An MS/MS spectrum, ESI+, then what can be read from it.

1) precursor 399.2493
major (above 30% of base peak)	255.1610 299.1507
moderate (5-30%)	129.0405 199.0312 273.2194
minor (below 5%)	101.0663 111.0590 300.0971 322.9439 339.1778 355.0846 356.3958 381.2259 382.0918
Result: Ion formula C18H40O7P+; adduct and structure open. A better scan would help confirm this. Much of the strong signal is not assigned to this ion. Observed at 2.3 min.

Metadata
Sample origin: Mus musculus
Acquired on: LTQ Orbitrap Velos Pro
Time: 7 days
Treatment: mock inoculation (PBS)
Material: lung
Method: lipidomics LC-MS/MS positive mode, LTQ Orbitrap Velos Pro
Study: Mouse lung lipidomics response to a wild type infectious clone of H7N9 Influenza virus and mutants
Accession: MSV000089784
